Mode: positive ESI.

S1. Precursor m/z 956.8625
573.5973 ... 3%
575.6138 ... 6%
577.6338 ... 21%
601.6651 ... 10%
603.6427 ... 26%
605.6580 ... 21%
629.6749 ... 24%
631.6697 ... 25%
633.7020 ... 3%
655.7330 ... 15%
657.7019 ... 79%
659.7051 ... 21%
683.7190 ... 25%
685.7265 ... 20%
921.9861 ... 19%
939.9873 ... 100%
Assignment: Best ion formula, uncertain: C61H114NO6+. A better scan would help confirm this. It comes off at 28.9 min.

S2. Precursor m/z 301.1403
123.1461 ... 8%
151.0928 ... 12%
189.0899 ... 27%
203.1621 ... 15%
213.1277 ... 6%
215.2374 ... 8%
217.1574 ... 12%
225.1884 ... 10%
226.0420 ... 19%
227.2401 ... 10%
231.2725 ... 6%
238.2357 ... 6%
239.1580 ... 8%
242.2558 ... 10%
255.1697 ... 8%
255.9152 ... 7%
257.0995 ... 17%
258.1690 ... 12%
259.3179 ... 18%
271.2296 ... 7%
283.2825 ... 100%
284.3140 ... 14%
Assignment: Best ion formula, uncertain: C16H22NaO4+. Some main peaks are unassigned, so the spectrum may be mixed. It comes off at 28.9 min.

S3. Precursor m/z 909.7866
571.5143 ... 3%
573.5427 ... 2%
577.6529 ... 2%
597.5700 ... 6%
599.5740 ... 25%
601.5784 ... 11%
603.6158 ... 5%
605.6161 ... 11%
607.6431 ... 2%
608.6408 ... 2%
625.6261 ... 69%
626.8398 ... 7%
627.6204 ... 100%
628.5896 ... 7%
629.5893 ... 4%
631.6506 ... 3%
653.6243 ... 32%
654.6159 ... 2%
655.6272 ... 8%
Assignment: The ion is C57H106NaO6+. Likely class: Glycerolipids. A better scan would help confirm this. Estimated probability 0.94. It comes off at 28.9 min.
Peaks: 601.5784 = C37H77O5+; 653.6243 = C45H81O2+

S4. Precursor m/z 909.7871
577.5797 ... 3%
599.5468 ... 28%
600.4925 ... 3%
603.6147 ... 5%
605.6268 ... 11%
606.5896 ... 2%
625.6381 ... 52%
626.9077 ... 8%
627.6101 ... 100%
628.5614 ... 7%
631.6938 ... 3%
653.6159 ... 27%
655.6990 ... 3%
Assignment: The ion is C57H106NaO6+. A better scan would help confirm this. It comes off at 28.7 min.

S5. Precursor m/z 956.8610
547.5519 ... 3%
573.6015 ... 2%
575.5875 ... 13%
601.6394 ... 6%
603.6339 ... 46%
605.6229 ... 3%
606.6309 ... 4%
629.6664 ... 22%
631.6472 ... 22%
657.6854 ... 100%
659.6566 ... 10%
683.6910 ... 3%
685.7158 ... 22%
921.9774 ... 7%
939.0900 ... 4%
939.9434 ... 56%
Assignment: Best ion formula, uncertain: C61H114NO6+. A better scan would help confirm this. It comes off at 28.8 min.

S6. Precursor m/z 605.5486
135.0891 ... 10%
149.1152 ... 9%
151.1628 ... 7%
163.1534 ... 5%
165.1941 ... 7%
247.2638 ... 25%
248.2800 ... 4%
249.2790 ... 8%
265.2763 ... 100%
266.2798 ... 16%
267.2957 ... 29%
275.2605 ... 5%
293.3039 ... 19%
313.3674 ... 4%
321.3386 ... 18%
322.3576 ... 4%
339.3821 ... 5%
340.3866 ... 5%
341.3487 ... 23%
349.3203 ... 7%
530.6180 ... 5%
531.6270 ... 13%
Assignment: Best ion formula, uncertain: C39H73O4+. A better scan would help confirm this. It comes off at 28.8 min.

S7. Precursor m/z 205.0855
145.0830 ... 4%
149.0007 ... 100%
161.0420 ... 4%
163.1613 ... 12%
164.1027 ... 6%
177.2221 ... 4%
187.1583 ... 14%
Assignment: The ion is C12H13O3+. A better scan would help confirm this. Some main peaks are unassigned, so the spectrum may be mixed. It comes off at 29.0 min.

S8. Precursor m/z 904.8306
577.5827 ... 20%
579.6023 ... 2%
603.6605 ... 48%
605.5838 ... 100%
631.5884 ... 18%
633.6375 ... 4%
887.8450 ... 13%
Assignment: Best ion formula, uncertain: C57H110NO6+. A better scan would help confirm this. It comes off at 28.8 min.

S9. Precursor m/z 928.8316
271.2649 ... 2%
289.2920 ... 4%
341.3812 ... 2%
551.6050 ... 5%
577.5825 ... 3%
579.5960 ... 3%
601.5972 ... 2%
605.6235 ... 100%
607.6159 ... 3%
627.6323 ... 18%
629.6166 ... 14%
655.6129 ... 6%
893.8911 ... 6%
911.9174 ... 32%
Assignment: Best ion formula, uncertain: C59H110NO6+. Estimated probability 0.70. It comes off at 28.6 min.
Peaks: 605.6235 = C41H81O2+; 627.6323 = C43H81NO+•

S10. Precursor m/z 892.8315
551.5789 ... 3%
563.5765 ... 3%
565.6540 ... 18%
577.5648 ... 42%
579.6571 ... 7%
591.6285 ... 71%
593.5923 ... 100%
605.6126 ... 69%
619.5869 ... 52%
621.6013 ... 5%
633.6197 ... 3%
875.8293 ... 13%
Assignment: The ion is C56H110NO6+. A better scan would help confirm this. It comes off at 29.0 min.

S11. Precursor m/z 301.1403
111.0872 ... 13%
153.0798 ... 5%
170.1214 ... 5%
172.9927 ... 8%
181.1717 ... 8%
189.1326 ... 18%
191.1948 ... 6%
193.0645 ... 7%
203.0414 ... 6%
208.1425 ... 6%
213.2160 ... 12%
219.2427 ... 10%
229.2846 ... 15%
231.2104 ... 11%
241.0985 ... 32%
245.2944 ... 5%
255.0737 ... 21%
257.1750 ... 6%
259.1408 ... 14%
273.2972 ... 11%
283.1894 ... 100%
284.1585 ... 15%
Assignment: The ion is C16H22NaO4+. This ion alone may not settle the call. Some main peaks are unassigned, so the spectrum may be mixed. It comes off at 29.0 min.

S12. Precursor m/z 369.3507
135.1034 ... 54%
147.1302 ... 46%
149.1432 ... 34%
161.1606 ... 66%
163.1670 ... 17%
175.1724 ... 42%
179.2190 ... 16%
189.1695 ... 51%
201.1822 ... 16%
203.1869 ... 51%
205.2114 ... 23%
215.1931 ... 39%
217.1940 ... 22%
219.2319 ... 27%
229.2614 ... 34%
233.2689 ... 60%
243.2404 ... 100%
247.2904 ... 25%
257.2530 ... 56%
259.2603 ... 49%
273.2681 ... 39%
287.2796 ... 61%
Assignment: Best ion formula, uncertain: C27H45+. A better scan would help confirm this. Some main peaks are unassigned, so the spectrum may be mixed. It comes off at 28.9 min.

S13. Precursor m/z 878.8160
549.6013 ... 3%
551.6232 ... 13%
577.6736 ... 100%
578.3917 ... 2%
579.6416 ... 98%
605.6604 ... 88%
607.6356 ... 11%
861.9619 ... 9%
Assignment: Best ion formula, uncertain: C55H108NO6+. A better scan would help confirm this. Estimated probability 0.83. It comes off at 28.9 min.
Peaks: 579.6416 = C40H83O+; 605.6604 = C42H85O+

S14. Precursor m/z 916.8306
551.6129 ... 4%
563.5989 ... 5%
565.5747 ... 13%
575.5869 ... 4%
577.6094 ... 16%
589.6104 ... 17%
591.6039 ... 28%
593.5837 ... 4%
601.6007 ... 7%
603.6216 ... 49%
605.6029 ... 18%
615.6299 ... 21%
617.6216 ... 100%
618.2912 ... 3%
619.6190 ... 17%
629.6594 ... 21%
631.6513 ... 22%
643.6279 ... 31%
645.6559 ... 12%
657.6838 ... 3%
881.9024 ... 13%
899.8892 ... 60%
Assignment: The ion is C58H110NO6+. It comes off at 28.6 min.

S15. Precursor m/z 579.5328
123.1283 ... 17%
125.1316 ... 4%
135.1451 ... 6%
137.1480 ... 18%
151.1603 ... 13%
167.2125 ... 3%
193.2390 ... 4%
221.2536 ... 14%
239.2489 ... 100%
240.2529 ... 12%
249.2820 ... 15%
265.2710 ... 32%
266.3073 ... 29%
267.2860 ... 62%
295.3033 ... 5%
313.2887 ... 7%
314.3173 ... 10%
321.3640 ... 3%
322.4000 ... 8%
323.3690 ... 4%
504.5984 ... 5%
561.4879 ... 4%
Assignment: The ion is C37H71O4+. A better scan would help confirm this. It comes off at 28.8 min.

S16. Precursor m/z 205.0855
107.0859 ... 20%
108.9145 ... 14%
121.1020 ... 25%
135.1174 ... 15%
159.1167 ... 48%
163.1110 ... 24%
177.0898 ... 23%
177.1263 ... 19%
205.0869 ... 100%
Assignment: The ion is C12H13O3+. A better scan would help confirm this. It comes off at 29.0 min.

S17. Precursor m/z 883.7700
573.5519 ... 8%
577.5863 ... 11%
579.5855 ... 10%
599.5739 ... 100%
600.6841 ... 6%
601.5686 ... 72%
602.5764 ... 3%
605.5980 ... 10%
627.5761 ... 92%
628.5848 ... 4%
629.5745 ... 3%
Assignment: The ion is C55H104NaO6+. A better scan would help confirm this. It comes off at 28.8 min.

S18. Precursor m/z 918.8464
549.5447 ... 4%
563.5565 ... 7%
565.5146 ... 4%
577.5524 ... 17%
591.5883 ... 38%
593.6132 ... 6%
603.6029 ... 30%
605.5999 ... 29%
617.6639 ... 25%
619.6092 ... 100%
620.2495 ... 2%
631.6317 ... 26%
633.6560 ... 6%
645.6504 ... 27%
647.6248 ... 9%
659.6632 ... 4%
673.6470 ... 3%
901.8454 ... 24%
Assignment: Best ion formula, uncertain: C58H112NO6+. It comes off at 29.0 min.

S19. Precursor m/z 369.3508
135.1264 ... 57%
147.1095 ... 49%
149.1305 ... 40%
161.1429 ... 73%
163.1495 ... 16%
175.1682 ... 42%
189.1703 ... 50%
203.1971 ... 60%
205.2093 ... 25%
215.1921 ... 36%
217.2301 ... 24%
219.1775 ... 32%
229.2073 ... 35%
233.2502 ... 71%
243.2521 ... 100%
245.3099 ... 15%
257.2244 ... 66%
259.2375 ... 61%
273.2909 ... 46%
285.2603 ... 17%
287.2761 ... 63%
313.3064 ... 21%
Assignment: Best ion formula, uncertain: C27H45+. A better scan would help confirm this. Some main peaks are unassigned, so the spectrum may be mixed. It comes off at 28.7 min.

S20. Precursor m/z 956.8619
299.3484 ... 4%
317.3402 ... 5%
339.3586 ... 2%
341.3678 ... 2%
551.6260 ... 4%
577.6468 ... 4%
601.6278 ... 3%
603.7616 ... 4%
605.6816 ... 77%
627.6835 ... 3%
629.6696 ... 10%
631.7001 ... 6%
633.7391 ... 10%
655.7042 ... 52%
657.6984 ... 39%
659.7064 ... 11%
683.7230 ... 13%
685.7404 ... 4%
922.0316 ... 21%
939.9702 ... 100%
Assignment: Best ion formula, uncertain: C61H114NO6+. It comes off at 29.1 min.

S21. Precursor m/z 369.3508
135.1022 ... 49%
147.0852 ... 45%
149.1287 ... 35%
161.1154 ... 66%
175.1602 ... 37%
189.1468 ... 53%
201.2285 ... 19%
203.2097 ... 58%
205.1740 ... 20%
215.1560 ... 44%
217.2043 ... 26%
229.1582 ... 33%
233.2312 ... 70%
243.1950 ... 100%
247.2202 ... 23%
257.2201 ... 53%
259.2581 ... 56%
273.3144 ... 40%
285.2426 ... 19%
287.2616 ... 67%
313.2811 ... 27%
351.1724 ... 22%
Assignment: Best ion formula, uncertain: C27H45+. A better scan would help confirm this. Some main peaks are unassigned, so the spectrum may be mixed. It comes off at 29.1 min.

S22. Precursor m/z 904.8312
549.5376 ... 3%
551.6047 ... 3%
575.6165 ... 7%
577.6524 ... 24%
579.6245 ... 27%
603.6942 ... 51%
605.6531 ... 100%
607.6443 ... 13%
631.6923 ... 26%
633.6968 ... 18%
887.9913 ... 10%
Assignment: Best ion formula, uncertain: C57H110NO6+. A better scan would help confirm this. It comes off at 29.0 min.

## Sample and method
Source: Homo sapiens
Instrument: LTQ Orbitrap Velos
Material: hepatocarcinoma cell line cells
Method: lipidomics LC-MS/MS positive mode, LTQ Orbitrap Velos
Time: 0 h
Treatment: mock infection (no virus)
Extract: chloroform/methanol lipid phase (MPLEx)
Dataset: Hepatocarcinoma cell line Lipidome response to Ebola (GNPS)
